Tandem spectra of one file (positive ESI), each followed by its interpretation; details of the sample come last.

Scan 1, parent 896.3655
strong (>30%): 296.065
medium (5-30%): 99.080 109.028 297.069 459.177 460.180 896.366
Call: Low-mass fragments fit 109.028 C6H5O2+, 99.080 C6H11O+. Retention 8.3 min.

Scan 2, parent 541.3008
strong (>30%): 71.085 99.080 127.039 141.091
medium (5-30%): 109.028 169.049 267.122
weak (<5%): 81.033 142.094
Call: Low-mass fragments fit 141.091 C8H13O2+, 127.039 C6H7O3+, 109.028 C6H5O2+, 99.080 C6H11O+, 71.085 C5H11+. Formula candidates: C28H45O10+ 0.40. Retention 8.3 min.

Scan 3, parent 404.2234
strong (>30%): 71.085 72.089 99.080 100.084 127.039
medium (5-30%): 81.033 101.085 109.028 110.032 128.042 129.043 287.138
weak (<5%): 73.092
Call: Low-mass fragments fit 127.039 C6H7O3+, 109.028 C6H5O2+, 99.080 C6H11O+, 81.033 C5H5O+, 71.085 C5H11+. Retention 8.2 min.

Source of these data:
Organism: Alternaria
Instrument: Q Exactive
Run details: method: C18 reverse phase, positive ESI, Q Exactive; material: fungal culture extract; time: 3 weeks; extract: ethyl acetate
Dataset: Chemical and Genetic Fungal Diversity
